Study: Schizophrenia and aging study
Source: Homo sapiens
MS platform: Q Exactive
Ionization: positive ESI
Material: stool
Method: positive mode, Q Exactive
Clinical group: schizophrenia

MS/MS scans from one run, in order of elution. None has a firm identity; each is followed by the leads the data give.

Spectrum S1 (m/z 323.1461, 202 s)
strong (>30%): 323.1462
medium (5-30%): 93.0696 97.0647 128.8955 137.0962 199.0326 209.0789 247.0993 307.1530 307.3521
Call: Best ion formula, uncertain: C15H24NaO6+. A better scan would help confirm this.

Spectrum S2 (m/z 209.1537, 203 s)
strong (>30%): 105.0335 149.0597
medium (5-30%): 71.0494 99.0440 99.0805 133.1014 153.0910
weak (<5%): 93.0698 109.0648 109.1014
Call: Likely formula C13H20O2 ([M+H]+, ion C13H21O2+). Much of the strong signal is not assigned to this ion.

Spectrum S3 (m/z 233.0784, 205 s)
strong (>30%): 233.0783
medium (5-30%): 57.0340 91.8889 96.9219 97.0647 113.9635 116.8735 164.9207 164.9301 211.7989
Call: Best ion formula, uncertain: C11H14NaO4+.

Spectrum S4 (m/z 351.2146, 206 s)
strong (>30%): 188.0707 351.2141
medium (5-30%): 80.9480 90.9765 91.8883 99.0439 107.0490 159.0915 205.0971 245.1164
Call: Best ion formula, uncertain: C18H32NaO5+. A better scan would help confirm this. Much of the strong signal is not assigned to this ion.

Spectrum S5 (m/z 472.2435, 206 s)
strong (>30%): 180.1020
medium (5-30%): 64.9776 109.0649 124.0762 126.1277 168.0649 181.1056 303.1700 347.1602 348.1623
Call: Likely formula C25H33N3O6 ([M+H]+, ion C25H34N3O6+). A better scan would help confirm this. Confidence 0.79.
Peaks:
347.1602 C18H23N2O5+
303.1700 C17H23N2O3+
180.1020 C10H14NO2+
168.0649 C8H10NO3+
126.1277 C8H16N+
124.0762 C7H10NO+
109.0649 C7H9O+

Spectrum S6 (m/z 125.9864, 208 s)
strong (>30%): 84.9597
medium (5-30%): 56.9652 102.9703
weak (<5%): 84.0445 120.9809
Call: Reads as calcium adduct ion (CaC3H4NO2+). Confidence 0.65.

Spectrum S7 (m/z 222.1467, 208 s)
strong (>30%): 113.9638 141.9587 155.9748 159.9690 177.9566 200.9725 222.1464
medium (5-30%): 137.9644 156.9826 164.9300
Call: Composition C11H21NNaO2+; not identified further. Another ion of the same compound would help confirm this. Much of the strong signal is not assigned to this ion.

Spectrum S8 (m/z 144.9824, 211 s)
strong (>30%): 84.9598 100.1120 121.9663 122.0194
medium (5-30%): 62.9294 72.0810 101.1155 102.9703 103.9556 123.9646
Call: Reads as inorganic or metal-containing ion. Confidence 0.80.
